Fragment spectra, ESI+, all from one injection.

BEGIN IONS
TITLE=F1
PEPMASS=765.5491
765.5481 100 precursor
184.0726 18 C5H15NO4P+
627.5303 9
164.0099 7 C4H7NO4P+
625.5114 7
626.5095 3
623.5043 3
341.2958 3
628.5432 2 C37H75NO4P+
628.5190 2
203.1729 2
603.5270 2
120.9604 1
133.0892 1
END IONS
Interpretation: Ion C43H78N2O7P+, likely [M+H]+ of C43H77N2O7P; structure open. This scan alone may not settle the call. Estimated probability 0.75. RT = 8.4 min

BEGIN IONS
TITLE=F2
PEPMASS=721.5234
721.5226 100 precursor
184.0741 12
577.5176 6
578.5294 3 C40H68NO+
719.5090 1
361.2584 1
155.0735 1
239.2343 1 C16H31O+
265.2499 1 C18H33O+
165.1644 1 C12H21+
260.1289 1 C15H18NO3+
380.9556 1
262.0953 1
354.0511 1
END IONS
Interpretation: Tentative composition C41H74N2O6P+. This scan alone may not settle the call. Estimated probability 0.72. RT = 8.4 min

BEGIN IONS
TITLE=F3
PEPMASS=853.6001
853.6010 100 precursor
673.5209 14
146.9806 9
797.5087 7
184.0730 5 C5H15NO4P+
798.5065 4
674.5154 4
651.5484 3
671.5035 3
672.5058 2
652.5161 2
671.4598 2 C37H68O8P+
651.4837 2
226.9485 1
END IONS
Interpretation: Tentative composition C47H86N2O9P+. RT = 8.4 min

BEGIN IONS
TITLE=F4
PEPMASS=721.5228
721.5203 100 precursor
184.0723 6 C5H15NO4P+
577.5164 2
578.5102 1
185.0760 1
199.0845 1
END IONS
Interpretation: Tentatively the lipid SM 36:6;O2 (C41H73N2O6P, [M+H]+). This scan alone may not settle the call. Estimated probability 0.60. RT = 8.4 min

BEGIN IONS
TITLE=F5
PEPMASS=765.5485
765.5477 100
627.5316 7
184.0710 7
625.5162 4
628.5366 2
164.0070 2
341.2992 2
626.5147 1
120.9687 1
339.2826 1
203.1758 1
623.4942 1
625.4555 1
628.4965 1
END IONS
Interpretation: Tentative composition C43H78N2O7P+. This scan alone may not settle the call. RT = 8.4 min

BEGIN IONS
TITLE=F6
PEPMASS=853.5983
853.6008 100 precursor
673.5133 54
146.9824 43 C4H4O4P+
797.5112 23
674.5011 19
651.5313 13
184.0670 11
798.5032 9
305.9744 8
226.9477 5
267.2690 5 C18H35O+
796.5051 5
336.8975 5
184.8847 4
END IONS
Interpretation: Tentative composition C47H86N2O9P+. RT = 8.5 min

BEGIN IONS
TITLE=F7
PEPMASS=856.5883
146.9827 100
673.5151 80
853.6099 69
674.5178 67
854.5932 49
184.0739 39
856.5902 38 precursor
797.5066 34 C45H75NaO8P+ (C3H9N lost)
798.5236 28
441.2965 20
651.5312 18
513.2379 15 C27H39NaO6P+
675.5201 13
798.4637 12
END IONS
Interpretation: Ion C48H84NNaO8P+, likely [M+Na]+ of C48H84NO8P; structure open. Likely class: Glycerophospholipids. This scan alone may not settle the call. Estimated probability 0.80. RT = 8.5 min

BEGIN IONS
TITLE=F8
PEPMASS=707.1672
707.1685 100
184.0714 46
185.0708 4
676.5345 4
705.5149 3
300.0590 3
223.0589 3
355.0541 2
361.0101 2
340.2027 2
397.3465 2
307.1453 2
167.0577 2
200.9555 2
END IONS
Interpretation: Reads as siloxane background ion. This scan alone may not settle the call. Estimated probability 0.93. RT = 8.5 min

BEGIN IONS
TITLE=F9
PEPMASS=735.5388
184.0726 100 C5H15NO4P+
735.5329 46
185.0761 8
226.9520 2
732.5461 2
186.0782 2
124.9982 1
733.5539 1
733.4539 1
END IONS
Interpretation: Tentatively the lipid SM 37:6;O2 (C42H75N2O6P, [M+H]+). This scan alone may not settle the call. Estimated probability 0.58. RT = 8.6 min

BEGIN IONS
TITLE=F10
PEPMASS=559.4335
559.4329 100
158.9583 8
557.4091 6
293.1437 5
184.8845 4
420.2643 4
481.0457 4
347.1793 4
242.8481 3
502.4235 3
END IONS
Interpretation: Tentative composition C33H60NaO5+. This scan alone may not settle the call. RT = 8.7 min

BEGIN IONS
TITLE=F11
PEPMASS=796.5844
184.0714 100 C5H15NO4P+
100.1129 72 C6H14N+
146.9818 19
185.0776 18
655.5746 16 C40H80O4P+
796.5874 13 precursor
653.5406 12
652.5458 11
651.5362 10
652.5181 9
101.1190 9
656.5531 9
793.5673 8
794.6270 8
END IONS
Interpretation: Ion C45H83NO8P+, likely [M+H]+ of C45H82NO8P; structure open. Estimated probability 0.97. RT = 8.7 min

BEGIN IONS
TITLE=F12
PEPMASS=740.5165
164.0093 100
577.5239 60
599.5002 38 C37H68NaO4+
600.5026 32
120.9618 23
740.5093 20
601.5160 20 C37H70NaO4+
184.0715 19
603.5316 17 C37H72NaO4+
697.4805 15 C37H71NaO8P+ (C2H5N lost)
599.4354 13
200.9555 13 C4H3NaO6P+
415.2238 11
166.0129 10
END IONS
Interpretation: Tentative composition C39H76NNaO8P+. Estimated probability 0.66. RT = 8.8 min

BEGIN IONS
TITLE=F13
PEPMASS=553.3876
313.1792 100 C15H30NaO3S+
553.3875 27 precursor
314.1822 16
263.1989 7
315.1773 5
312.1720 3
264.2010 3
315.1436 1
END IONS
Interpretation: Ion C30H58NaO5S+, likely [M+Na]+ of C30H58O5S; structure open. Estimated probability 0.71. RT = 8.8 min.
Candidates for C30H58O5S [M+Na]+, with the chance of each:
  Didodecyl 3,3'-sulphinylbispropionate, CCCCCCCCCCCCOC(=O)CC[S+]([O-])CCC(=O)OCCCCCCCCCCCC: 0.37
  other: 0.63

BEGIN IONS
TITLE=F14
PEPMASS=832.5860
649.5180 100
146.9808 81
184.0723 51 C5H15NO4P+
832.5861 47 precursor
773.5114 41 C45H74O8P+ (C3H9N lost)
647.4922 34
774.5121 32 C44H73NO8P+ (C4H10 lost)
650.4894 28
762.4863 22
830.5736 20
771.5104 15
763.5053 15
651.5276 14
649.4062 14
END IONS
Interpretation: Probably PC 40:7, C48H82NO8P, as [M+H]+. Estimated probability 0.76. RT = 9.2 min

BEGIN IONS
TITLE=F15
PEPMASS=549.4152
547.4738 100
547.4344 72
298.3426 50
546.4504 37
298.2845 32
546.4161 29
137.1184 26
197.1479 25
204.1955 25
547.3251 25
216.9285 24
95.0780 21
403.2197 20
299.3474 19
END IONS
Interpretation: Tentative composition C31H58NaO6+. This scan alone may not settle the call. Some main peaks are unassigned, so the spectrum may be mixed. RT = 9.2 min

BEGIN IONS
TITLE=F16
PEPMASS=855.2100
855.2080 100 precursor
355.0766 3
357.0715 3
146.9785 2
356.0709 2
299.0660 2 C18H12NaO3+
226.9503 2
357.0463 1 C14H13O11+
359.0151 1
673.5164 1
372.1027 1
301.0593 1
361.0255 1
371.0903 1
END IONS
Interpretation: Tentative composition C42H40NaO18+. This scan alone may not settle the call. Estimated probability 0.74. RT = 9.3 min

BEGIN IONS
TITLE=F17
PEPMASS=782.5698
146.9816 100 C2H5NaO4P+
184.0738 85
599.5002 33
782.5614 23 precursor
577.5190 18
723.4929 18 C39H73NaO8P+ (C3H9N lost)
780.5502 12
600.4911 12
578.5287 9
601.5170 8
724.4827 8 C38H72NNaO8P+ (C4H10 lost)
721.4816 7
226.9543 7
598.4799 6
END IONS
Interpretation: Tentative composition C42H82NNaO8P+. Estimated probability 0.83. RT = 9.5 min

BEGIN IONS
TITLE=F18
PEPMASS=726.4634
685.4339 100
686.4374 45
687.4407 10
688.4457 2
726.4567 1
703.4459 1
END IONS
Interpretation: Tentative formulas, best first: C35H68NO14+ (score 0.12, explains 95%). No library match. RT = 9.8 min

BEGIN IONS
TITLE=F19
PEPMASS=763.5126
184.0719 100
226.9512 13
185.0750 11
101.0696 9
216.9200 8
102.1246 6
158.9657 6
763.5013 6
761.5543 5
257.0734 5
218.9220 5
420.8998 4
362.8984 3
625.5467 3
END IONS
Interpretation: Tentative composition C43H73NO8P+. RT = 9.9 min

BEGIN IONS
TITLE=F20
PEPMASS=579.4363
211.0937 100 C9H16NaO4+
579.4346 31 precursor
212.0995 13
369.3467 4
161.1334 2
135.1110 2
212.0692 2
147.1117 1
189.1665 1
201.1639 1
370.3346 1
179.1860 1
261.2696 1
175.1345 1
END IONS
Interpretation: [M+Na]+ of C36H60O4; a weak lead is CC(C)CCCC(C)C1CCC2C3CC=C4CC(OC(=O)CCCCCCCC(=O)O)CCC4(C)C3CCC12C or something close to it. Estimated probability 0.51. RT = 10.0 min.
Candidates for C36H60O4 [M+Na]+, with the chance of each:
  CC(C)CCCC(C)C1CCC2C3CC=C4CC(OC(=O)CCCCCCCC(=O)O)CCC4(C)C3CCC12C: 0.46
  COC(=O)CC(CC(C)C)C(=O)OC1CCC2(C)C(=CCC3C2CCC2(C)C(C(C)CCCC(C)C)CCC32)C1: 0.06
  other: 0.48

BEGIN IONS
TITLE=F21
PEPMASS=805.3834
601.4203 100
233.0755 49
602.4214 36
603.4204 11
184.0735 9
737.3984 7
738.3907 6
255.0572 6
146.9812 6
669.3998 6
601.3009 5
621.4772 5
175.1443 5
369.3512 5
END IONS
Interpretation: Tentative composition C38H61O18+. The call may need more than this one scan. Some main peaks are unassigned, so the spectrum may be mixed. RT = 10.0 min

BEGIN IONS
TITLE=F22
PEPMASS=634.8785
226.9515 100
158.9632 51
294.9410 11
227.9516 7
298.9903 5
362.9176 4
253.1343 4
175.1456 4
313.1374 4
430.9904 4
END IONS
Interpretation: Reads as inorganic or metal-containing ion. Estimated probability 0.80. RT = 10.2 min

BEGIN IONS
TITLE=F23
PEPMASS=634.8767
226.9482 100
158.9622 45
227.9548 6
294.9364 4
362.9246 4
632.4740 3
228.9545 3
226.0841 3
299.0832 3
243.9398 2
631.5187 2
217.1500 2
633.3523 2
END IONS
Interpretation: Reads as inorganic or metal-containing ion. Estimated probability 0.80. RT = 10.3 min

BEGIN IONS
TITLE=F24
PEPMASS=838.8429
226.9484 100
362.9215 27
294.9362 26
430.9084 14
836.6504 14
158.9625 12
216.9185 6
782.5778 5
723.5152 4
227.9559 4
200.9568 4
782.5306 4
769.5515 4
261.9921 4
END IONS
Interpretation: Probably not a sample metabolite as such: salt cluster ion, C12H8O20F6Na11+. Estimated probability 0.89. RT = 10.4 min

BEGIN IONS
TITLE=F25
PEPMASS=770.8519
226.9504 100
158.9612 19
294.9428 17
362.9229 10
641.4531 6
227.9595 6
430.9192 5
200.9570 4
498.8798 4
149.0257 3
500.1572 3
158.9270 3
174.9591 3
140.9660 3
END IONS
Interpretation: Probably not a sample metabolite as such: salt cluster ion, C11H7O18F6Na10+. Estimated probability 0.90. RT = 10.5 min

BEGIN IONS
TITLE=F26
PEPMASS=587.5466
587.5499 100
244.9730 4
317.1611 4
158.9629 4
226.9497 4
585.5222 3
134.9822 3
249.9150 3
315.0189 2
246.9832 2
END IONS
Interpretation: Reads as inorganic or metal-containing ion. This scan alone may not settle the call. Estimated probability 0.78. RT = 10.6 min

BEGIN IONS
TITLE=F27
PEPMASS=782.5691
146.9821 100 C2H5NaO4P+
184.0739 34
599.4984 33
723.4931 27 C39H73NaO8P+ (C3H9N lost)
782.5588 22 precursor
600.5052 18
577.5196 16
226.9525 15
724.4991 12
597.4772 12
598.4740 8
722.4854 7
721.4852 7
578.5261 6
END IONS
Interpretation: Probably PC 34:1, C42H82NO8P, as [M+Na]+. Estimated probability 0.82. RT = 10.6 min

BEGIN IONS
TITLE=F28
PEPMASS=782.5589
146.9802 100 C2H5NaO4P+
184.0716 62
599.5065 42 C39H67O4+
577.5183 25
723.4941 24 C39H73NaO8P+ (C3H9N lost)
782.5679 23 precursor
724.4984 20
600.5024 17
226.9509 17
723.4380 13
164.9920 13 C2H7NaO5P+
597.4924 12
578.4985 12
721.4862 10
END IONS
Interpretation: Ion C42H82NNaO8P+, likely [M+Na]+ of C42H82NO8P; structure open. This scan alone may not settle the call. Estimated probability 0.73. RT = 10.6 min

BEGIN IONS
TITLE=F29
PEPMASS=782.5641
146.9819 100 C2H5NaO4P+
184.0717 38
599.5037 24
577.5249 22
782.5688 21 precursor
723.5045 15
600.5090 14
597.4842 12
158.9623 11
226.9555 11
724.5011 11
164.9946 9
599.4332 9
578.5016 8
END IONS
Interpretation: Tentatively the lipid PC O-34:2;O (C42H82NO8P, [M+Na]+). Estimated probability 0.66. RT = 10.8 min

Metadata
Source given for the study: animalia
Instrument: maXis
Preparation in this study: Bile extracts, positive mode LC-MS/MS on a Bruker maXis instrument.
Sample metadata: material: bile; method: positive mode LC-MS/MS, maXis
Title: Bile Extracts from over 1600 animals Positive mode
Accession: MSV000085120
